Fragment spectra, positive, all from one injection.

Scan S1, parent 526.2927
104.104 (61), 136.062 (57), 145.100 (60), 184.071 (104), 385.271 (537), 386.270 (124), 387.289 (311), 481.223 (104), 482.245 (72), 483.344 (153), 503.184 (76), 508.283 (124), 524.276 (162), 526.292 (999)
Mass differences fit H2O to 508.283, C2H8NO4P to 385.271. Main product ions: 508.283 C27H43NO6P+, 387.289 C25H39O3+, 386.270 C24H36NO3+, 145.100 C11H13+. Tentative composition C27H45NO7P+. Class: Glycerophospholipids. Retention time: 4.3 min.

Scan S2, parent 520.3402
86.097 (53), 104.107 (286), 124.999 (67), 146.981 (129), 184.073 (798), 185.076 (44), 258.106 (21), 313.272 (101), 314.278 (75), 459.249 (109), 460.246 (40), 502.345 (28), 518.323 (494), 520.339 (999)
Likely formula C26H50NO7P ([M+H]+, ion C26H51NO7P+). Class: Glycerophospholipids. Retention time: 4.3 min.

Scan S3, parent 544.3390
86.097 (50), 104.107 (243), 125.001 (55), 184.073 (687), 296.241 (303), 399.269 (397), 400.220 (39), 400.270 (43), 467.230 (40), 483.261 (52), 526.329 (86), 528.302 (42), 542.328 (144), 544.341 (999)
Mass differences fit H2O to 526.329. A weak lead: LPC 20:4, C28H50NO7P, [M+H]+. Retention time: 4.3 min.

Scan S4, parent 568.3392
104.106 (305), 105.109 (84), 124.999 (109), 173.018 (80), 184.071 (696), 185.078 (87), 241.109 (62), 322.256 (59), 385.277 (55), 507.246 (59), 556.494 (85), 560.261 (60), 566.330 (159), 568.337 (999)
Probably LPC 22:6, C30H50NO7P, as [M+H]+. Retention time: 4.3 min.

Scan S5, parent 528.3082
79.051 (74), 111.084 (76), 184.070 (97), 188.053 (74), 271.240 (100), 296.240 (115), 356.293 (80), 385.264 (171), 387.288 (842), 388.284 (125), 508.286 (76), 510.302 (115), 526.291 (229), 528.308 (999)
Mass differences fit C2H8NO4P to 387.288. Fragments: 388.284 C24H38NO3+, 387.288 C25H39O3+, 271.240 C20H31+. Tentative composition C27H47NO7P+. Class: Glycerophospholipids. Retention time: 4.4 min.

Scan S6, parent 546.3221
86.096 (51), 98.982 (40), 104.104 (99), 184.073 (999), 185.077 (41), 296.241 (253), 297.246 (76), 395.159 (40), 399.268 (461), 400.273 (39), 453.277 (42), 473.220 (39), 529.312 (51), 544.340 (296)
Tentative composition C27H49NO8P+. This scan alone may not settle the call. Retention time: 4.4 min.

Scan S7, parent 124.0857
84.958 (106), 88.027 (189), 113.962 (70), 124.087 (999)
Tentative composition C6H10N3+. This scan alone may not settle the call. Retention time: 4.4 min.

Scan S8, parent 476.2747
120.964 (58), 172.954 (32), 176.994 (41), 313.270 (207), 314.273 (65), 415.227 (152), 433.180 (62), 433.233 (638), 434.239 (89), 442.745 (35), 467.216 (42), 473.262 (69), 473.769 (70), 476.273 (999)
A weak lead: LPE 16:0, C21H44NO7P, [M+Na]+. Retention time: 4.4 min.

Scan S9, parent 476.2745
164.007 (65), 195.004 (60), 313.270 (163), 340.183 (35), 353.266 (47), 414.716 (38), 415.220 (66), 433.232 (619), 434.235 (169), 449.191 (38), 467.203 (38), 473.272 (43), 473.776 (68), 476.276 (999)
Main product ions: 433.232 C19H39NaO7P+, 415.220 C19H37NaO6P+, 313.270 C19H37O3+, 164.007 C2H8NNaO4P+. Probably LPE 16:0, C21H44NO7P, as [M+Na]+. Retention time: 4.4 min.

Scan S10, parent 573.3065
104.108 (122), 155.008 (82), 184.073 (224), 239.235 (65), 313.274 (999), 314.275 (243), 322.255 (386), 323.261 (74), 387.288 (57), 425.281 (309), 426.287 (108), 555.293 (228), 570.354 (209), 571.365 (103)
Mass differences fit H2O to 555.293. A weak lead: LPI 16:0, C25H49O12P, [M+H]+. Retention time: 4.4 min.

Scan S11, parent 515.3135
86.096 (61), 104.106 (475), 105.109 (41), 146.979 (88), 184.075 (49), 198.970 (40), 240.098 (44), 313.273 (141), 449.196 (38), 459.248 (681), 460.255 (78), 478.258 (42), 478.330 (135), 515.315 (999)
Mass differences fit C4H8 to 459.248. Small ions: 104.106 C5H14NO+, 86.096 C5H12N+. Ranked ion formulas (unconfirmed): C26H47N2O6S+ 0.18. Retention time: 4.4 min.

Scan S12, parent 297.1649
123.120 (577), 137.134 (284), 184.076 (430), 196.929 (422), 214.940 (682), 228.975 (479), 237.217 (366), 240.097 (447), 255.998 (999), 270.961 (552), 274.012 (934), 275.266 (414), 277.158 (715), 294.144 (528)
Mass differences fit HF to 277.158. Retention time: 4.5 min.

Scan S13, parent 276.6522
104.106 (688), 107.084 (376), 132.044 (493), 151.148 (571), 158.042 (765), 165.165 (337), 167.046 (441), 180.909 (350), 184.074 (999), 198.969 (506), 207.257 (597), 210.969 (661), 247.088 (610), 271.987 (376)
Not annotated. Retention time: 4.5 min.

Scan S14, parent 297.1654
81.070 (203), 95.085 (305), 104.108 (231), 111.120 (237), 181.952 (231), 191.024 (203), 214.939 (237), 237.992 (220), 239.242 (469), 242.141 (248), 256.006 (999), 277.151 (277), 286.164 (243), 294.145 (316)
Tentative composition C14H26NaO5+. This spectrum alone may not be enough to confirm it. Much of the strong signal is not assigned to this ion. Retention time: 4.5 min.

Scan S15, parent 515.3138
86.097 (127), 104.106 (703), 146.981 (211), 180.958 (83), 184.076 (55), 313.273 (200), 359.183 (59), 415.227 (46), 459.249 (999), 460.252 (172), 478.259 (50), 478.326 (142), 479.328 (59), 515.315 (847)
Mass differences fit C4H8 to 459.249. Small ions: 104.106 C5H14NO+, 86.097 C5H12N+. Retention time: 4.5 min.

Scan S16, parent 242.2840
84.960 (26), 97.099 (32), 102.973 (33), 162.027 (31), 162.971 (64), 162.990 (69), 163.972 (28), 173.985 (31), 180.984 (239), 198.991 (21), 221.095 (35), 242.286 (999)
Tentative composition C16H36N+. Retention time: 4.6 min.

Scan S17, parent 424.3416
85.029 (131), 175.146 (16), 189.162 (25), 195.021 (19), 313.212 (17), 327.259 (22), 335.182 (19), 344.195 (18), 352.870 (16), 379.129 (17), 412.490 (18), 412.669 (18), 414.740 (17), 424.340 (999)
Tentative composition C25H46NO4+. Retention time: 4.6 min.

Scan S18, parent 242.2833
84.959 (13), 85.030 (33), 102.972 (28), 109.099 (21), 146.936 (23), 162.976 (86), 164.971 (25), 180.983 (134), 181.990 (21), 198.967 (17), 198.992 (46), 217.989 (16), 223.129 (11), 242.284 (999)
The ion is C16H36N+. This scan alone may not settle the call. Retention time: 4.6 min.

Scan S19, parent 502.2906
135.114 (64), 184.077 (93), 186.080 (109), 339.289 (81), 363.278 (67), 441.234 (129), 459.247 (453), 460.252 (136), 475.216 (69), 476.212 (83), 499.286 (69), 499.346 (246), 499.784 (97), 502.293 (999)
Tentative composition C23H46NNaO7P+. Retention time: 4.6 min.

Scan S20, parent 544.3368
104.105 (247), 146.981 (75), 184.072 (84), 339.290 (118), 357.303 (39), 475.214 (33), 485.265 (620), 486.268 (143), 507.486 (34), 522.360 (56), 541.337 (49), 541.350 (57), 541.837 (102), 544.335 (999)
Mass differences fit C3H9N to 485.265. Main product ions: 485.265 C23H43NaO7P+, 339.290 C21H39O3+, 146.981 C2H5NaO4P+, 104.105 C5H14NO+. Likely formula C26H52NO7P ([M+Na]+, ion C26H52NNaO7P+). Class: Glycerophospholipids. Retention time: 4.7 min.

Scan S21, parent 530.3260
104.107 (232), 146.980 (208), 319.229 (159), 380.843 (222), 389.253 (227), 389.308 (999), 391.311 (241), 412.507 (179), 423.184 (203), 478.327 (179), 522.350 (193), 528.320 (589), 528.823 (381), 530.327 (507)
Mass differences fit C2H8NO4P to 389.308. Tentative composition C27H49NO7P+. This scan alone may not settle the call. Much of the strong signal is not assigned to this ion. Retention time: 4.7 min.

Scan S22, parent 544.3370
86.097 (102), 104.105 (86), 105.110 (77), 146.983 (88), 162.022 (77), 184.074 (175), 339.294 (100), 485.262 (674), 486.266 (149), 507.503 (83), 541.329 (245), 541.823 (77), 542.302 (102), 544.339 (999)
Mass differences fit C3H9N to 485.262. Main product ions: 485.262 C23H43NaO7P+, 146.983 C4H4O4P+, 86.097 C5H12N+. Likely formula C26H52NO7P ([M+Na]+, ion C26H52NNaO7P+). Class: Glycerophospholipids. Retention time: 4.7 min.

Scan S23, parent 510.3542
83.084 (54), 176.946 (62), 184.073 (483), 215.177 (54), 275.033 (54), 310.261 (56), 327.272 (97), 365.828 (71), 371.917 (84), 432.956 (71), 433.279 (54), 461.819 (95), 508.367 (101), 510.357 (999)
Tentative composition C25H53NO7P+. Retention time: 4.8 min.

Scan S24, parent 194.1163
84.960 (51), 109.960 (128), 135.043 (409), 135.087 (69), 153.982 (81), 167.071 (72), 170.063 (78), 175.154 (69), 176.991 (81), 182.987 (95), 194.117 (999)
Mass differences fit C3H9N to 135.043. The ion is C11H16NO2+. This scan alone may not settle the call. Retention time: 4.9 min.

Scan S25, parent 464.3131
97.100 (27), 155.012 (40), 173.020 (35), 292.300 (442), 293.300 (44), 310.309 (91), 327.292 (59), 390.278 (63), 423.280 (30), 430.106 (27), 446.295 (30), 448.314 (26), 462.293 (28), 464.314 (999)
Main product ions: 390.278 C20H41NO4P+, 310.309 C20H40NO+, 292.300 C20H38N+. A weak lead: LPE O-18:2, C23H46NO6P, [M+H]+. Retention time: 4.9 min.

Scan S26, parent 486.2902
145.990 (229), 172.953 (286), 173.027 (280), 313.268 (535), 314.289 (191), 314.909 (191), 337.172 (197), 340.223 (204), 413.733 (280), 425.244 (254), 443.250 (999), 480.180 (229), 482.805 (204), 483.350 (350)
Unassigned. Retention time: 4.9 min.

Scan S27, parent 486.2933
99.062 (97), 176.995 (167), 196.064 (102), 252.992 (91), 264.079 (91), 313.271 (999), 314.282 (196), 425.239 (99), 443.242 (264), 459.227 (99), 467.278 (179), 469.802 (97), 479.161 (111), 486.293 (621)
Unassigned. Retention time: 4.9 min.

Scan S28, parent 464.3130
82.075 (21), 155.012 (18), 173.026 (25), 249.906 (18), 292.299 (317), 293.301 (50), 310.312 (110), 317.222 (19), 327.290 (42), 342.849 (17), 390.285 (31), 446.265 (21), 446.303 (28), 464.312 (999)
A weak lead: LPE O-18:2, C23H46NO6P, [M+H]+. Retention time: 4.9 min.

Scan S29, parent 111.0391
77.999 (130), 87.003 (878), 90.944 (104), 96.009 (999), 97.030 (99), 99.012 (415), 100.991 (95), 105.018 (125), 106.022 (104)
No annotation. Retention time: 4.9 min.

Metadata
Organism: Mus musculus
MS platform: maXis
Dataset: CalTech murine model autism study
MassIVE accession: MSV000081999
